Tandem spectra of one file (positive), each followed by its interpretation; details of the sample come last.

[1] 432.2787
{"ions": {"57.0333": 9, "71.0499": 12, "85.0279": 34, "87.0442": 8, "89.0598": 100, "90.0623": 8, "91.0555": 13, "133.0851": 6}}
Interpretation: Likely Nonaethylene glycol, OCCOCCOCCOCCOCCOCCOCCOCCOCCO (C18H38O10, [M+NH4]+). Likely class: Organooxygen compounds. This scan alone may not settle the call. It comes off at 269 s.
Chance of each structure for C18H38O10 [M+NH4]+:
  Nonaethylene glycol, OCCOCCOCCOCCOCCOCCOCCOCCOCCO: 0.81
  not listed: 0.19
Peak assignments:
  57.0333 C3H5O+
  71.0499 C4H7O+
  85.0279 C4H5O2+
  87.0442 C4H7O2+
  89.0598 C4H9O2+ (piece *CCOCCO)
  133.0851 C6H13O3+ (piece *CCOCCOCCO)

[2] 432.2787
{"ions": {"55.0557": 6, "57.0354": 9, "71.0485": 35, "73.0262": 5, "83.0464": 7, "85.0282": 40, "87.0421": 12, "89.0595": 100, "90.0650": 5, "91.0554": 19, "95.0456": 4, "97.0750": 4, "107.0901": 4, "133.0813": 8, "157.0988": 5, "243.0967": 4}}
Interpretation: Likely Nonaethylene glycol, OCCOCCOCCOCCOCCOCCOCCOCCOCCO (C18H38O10, [M+NH4]+). Likely class: Organooxygen compounds. This scan alone may not settle the call. It comes off at 271 s.
Chance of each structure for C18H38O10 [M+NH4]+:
  Nonaethylene glycol, OCCOCCOCCOCCOCCOCCOCCOCCOCCO: 0.80
  not listed: 0.20
Peak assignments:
  71.0485 C4H7O+
  85.0282 C4H5O2+
  89.0595 C4H9O2+ (piece *CCOCCO)

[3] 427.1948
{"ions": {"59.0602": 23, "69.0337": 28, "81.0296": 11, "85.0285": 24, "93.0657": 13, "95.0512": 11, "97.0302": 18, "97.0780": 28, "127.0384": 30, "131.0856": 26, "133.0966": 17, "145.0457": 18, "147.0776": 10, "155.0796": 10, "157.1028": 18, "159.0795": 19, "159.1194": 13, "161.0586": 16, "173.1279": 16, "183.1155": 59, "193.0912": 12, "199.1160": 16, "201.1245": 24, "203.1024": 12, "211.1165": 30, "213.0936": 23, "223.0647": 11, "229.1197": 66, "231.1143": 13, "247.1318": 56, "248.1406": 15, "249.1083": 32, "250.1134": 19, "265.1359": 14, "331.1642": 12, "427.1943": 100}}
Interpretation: C21H31O9+; most likely C21H30O9 as [M+H]+. No structure assigned. It comes off at 288 s.

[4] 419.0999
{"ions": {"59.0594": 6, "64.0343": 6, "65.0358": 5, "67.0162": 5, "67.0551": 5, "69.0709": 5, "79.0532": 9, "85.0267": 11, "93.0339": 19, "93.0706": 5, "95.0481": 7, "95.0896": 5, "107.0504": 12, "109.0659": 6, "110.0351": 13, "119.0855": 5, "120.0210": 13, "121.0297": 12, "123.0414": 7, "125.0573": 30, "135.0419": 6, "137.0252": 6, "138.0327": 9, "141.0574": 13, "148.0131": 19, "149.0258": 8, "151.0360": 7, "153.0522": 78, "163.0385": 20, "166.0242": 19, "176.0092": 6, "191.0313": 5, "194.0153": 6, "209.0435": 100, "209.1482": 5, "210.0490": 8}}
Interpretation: By mass alone: 93.0706 C7H9+, 93.0339 C6H5O+, 59.0594 C2H7N2+. Candidate ion formulas, none certain: C18H19N4O6S+ (100% of fragment height). It comes off at 278 s.

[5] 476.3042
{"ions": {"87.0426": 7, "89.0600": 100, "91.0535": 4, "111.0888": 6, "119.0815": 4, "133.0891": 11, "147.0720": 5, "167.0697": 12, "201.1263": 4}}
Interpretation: Likely decaethylene glycol, OCCOCCOCCOCCOCCOCCOCCOCCOCCOCCO (C20H42O11, [M+NH4]+). It comes off at 299 s.
Chance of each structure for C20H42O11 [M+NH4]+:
  decaethylene glycol, OCCOCCOCCOCCOCCOCCOCCOCCOCCOCCO: 0.85
  not listed: 0.15
Peak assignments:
  87.0426 C4H7O2+
  89.0600 C4H9O2+ (piece *CCOCCO)
  91.0535 C7H7+
  167.0697 C9H11O3+
  201.1263 C14H17O+

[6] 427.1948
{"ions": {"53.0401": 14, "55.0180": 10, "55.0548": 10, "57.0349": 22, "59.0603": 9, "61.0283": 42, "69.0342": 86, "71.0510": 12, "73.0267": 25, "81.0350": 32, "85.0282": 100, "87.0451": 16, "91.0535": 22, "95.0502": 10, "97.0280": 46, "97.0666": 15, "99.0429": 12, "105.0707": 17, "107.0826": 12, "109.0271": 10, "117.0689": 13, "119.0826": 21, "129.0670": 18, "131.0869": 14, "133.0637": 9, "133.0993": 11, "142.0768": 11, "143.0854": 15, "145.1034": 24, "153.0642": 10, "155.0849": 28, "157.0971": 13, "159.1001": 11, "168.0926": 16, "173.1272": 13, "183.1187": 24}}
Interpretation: C21H31O9+; most likely C21H30O9 as [M+H]+. No structure assigned. Likely class: Prenol lipids. This scan alone may not settle the call. It comes off at 312 s.
Peak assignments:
  55.0180 C3H3O+
  55.0548 C4H7+
  61.0283 C2H5O2+
  69.0342 C4H5O+
  85.0282 C4H5O2+
  91.0535 C7H7+
  97.0280 C5H5O2+
  99.0429 C5H7O2+
  109.0271 C6H5O2+
  117.0689 C9H9+
  133.0637 C9H9O+
  133.0993 C10H13+
  142.0768 C11H10+•
  143.0854 C11H11+
  155.0849 C12H11+
  159.1001 C8H15O3+
  168.0926 C13H12+•

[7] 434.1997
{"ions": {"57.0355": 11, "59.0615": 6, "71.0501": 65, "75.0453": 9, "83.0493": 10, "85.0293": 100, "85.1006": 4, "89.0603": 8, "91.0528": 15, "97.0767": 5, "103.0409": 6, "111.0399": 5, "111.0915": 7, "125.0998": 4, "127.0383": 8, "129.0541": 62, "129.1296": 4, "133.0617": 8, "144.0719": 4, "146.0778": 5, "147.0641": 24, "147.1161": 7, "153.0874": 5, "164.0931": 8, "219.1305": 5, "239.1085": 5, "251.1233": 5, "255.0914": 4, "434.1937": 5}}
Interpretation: Tentatively hydrangeifolin I, CC1OC(OCC2OC(OCc3ccccc3)C(O)C(O)C2O)C(O)C(O)C1O or a related isomer (C19H28O10, [M+NH4]+). This scan alone may not settle the call. It comes off at 283 s.
Peak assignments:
  83.0493 C5H7O+
  85.0293 C4H5O2+
  85.1006 C6H13+
  89.0603 C4H9O2+
  91.0528 C7H7+
  127.0383 C6H7O3+
  129.0541 C6H9O3+
  147.0641 C6H11O4+
  147.1161 C11H15+

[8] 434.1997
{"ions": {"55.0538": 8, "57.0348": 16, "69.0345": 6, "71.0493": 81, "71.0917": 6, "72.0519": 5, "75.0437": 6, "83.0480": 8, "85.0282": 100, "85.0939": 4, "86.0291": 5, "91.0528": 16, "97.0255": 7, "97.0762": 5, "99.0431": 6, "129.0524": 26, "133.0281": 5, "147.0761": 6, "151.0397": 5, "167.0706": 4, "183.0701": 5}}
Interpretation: Tentatively hydrangeifolin I, CC1OC(OCC2OC(OCc3ccccc3)C(O)C(O)C2O)C(O)C(O)C1O or a related isomer (C19H28O10, [M+NH4]+). It comes off at 283 s.
Peak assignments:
  55.0538 C4H7+
  71.0493 C4H7O+
  75.0437 C3H7O2+
  83.0480 C5H7O+
  85.0282 C4H5O2+
  91.0528 C7H7+
  99.0431 C5H7O2+
  133.0281 C8H5O2+
  167.0706 C9H11O3+

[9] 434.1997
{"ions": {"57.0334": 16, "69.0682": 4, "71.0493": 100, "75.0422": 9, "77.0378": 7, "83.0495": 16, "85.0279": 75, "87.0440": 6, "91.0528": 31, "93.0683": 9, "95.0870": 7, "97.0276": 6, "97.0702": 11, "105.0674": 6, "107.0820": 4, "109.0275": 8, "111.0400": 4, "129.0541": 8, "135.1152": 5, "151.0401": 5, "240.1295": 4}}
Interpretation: C19H32NO10+; most likely C19H28O10 as [M+NH4]+. No structure assigned. It comes off at 282 s.
Chance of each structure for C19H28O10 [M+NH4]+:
  Cc1ccc(OC2OC(COC3OC(C)C(O)C(O)C3O)C(O)C(O)C2O)cc1: 0.08
  CC1OC(OC2C(OCc3ccccc3)OC(CO)C(O)C2O)C(O)C(O)C1O: 0.04
  not listed: 0.88
Peak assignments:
  57.0334 C3H5O+
  71.0493 C4H7O+
  77.0378 C6H5+
  83.0495 C5H7O+
  85.0279 C4H5O2+
  87.0440 C4H7O2+
  91.0528 C7H7+
  93.0683 C7H9+
  97.0276 C5H5O2+
  109.0275 C6H5O2+
  129.0541 C6H9O3+
  135.1152 C10H15+

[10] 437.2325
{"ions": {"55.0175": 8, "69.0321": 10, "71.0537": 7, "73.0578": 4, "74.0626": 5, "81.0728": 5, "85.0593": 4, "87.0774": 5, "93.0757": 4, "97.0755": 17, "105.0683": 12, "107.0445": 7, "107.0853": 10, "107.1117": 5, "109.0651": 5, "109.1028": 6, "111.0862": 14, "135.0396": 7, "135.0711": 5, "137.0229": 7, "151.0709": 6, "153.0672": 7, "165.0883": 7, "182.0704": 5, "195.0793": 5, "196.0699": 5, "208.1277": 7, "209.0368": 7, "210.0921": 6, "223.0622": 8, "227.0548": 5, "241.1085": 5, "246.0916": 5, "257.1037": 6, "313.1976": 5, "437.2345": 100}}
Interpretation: Composition C18H38NaO10+; not identified further. Another ion of the same compound would help confirm this. It comes off at 270 s.

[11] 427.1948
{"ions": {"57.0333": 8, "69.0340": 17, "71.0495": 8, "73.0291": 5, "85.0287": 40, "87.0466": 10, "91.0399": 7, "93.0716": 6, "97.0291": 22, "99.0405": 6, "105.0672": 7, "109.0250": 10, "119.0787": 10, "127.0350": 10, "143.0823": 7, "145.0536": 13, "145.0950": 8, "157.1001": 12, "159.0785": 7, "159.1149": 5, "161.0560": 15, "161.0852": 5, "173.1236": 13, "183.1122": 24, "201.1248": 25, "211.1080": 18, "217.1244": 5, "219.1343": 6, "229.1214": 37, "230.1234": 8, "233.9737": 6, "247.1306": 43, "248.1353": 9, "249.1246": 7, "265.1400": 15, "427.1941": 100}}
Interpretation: C21H31O9+; most likely C21H30O9 as [M+H]+. No structure assigned. This scan alone may not settle the call. It comes off at 289 s.
Peak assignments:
  57.0333 C3H5O+
  69.0340 C4H5O+
  71.0495 C4H7O+
  73.0291 C3H5O2+
  85.0287 C4H5O2+
  97.0291 C5H5O2+
  157.1001 C12H13+
  159.0785 C11H11O+
  159.1149 C12H15+
  201.1248 C14H17O+
  229.1214 C15H17O2+
  247.1306 C15H19O3+
  249.1246 C18H17O+
  427.1941 C21H31O9+ (precursor)

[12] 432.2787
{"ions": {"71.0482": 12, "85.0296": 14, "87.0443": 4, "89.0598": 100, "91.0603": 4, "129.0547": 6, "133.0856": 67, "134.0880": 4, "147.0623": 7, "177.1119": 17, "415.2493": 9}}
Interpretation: Likely Nonaethylene glycol, OCCOCCOCCOCCOCCOCCOCCOCCOCCO (C18H38O10, [M+NH4]+). Likely class: Organooxygen compounds. It comes off at 271 s.
Chance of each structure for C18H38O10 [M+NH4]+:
  Nonaethylene glycol, OCCOCCOCCOCCOCCOCCOCCOCCOCCO: 0.84
  not listed: 0.16
Peak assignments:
  71.0482 C4H7O+
  87.0443 C4H7O2+
  89.0598 C4H9O2+ (piece *CCOCCO)
  129.0547 C6H9O3+
  133.0856 C6H13O3+ (piece *CCOCCOCCO)
  177.1119 C8H17O4+ (piece *CCOCCOCCOCCO)
  415.2493 C18H39O10+

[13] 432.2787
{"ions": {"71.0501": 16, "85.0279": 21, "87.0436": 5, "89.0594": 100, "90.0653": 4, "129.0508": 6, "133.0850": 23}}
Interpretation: Best ion formula, uncertain: C18H42NO10+. It comes off at 271 s.
Peak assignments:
  85.0279 C4H5O2+
  87.0436 C4H7O2+
  89.0594 C4H9O2+
  133.0850 C6H13O3+

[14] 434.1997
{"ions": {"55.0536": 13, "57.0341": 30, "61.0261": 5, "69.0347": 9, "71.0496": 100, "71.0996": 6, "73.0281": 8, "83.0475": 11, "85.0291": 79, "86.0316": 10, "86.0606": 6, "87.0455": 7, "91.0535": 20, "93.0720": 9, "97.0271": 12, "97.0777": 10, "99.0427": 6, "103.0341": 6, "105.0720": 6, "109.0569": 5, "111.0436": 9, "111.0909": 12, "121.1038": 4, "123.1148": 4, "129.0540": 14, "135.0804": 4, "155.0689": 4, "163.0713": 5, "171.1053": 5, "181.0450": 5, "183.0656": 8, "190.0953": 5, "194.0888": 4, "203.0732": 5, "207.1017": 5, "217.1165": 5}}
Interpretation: Tentatively hydrangeifolin I, CC1OC(OCC2OC(OCc3ccccc3)C(O)C(O)C2O)C(O)C(O)C1O or a related isomer (C19H28O10, [M+NH4]+). It comes off at 284 s.
Peak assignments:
  55.0536 C4H7+
  57.0341 C3H5O+
  71.0496 C4H7O+
  73.0281 C3H5O2+
  83.0475 C5H7O+
  85.0291 C4H5O2+
  91.0535 C7H7+
  97.0271 C5H5O2+
  99.0427 C5H7O2+
  111.0436 C6H7O2+
  129.0540 C6H9O3+
  135.0804 C9H11O+
  155.0689 C8H11O3+
  183.0656 C9H11O4+
  207.1017 C12H15O3+

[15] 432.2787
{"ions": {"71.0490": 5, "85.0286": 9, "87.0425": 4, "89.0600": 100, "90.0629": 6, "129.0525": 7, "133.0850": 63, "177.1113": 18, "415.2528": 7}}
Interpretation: Likely Nonaethylene glycol, OCCOCCOCCOCCOCCOCCOCCOCCOCCO (C18H38O10, [M+NH4]+). Likely class: Organooxygen compounds. It comes off at 268 s.
Chance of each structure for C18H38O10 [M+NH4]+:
  Nonaethylene glycol, OCCOCCOCCOCCOCCOCCOCCOCCOCCO: 0.86
  not listed: 0.14
Peak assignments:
  71.0490 C4H7O+
  85.0286 C4H5O2+
  87.0425 C4H7O2+
  89.0600 C4H9O2+ (piece *CCOCCO)
  133.0850 C6H13O3+ (piece *CCOCCOCCO)
  177.1113 C8H17O4+ (piece *CCOCCOCCOCCO)
  415.2528 C18H39O10+

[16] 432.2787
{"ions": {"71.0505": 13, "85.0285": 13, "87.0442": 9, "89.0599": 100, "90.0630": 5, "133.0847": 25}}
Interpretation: Likely Nonaethylene glycol, OCCOCCOCCOCCOCCOCCOCCOCCOCCO (C18H38O10, [M+NH4]+). Likely class: Organooxygen compounds. It comes off at 268 s.
Chance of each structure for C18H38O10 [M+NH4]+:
  Nonaethylene glycol, OCCOCCOCCOCCOCCOCCOCCOCCOCCO: 0.81
  not listed: 0.19
Peak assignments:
  85.0285 C4H5O2+
  87.0442 C4H7O2+
  89.0599 C4H9O2+ (piece *CCOCCO)
  133.0847 C6H13O3+ (piece *CCOCCOCCO)

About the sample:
Organism: Sarcandra hainanensis
Instrument: 6520B Q-TOF LC/MS
Material: plant extract
Study: UPLC-MS/MS data of Sarcandra hainanensis extract
MassIVE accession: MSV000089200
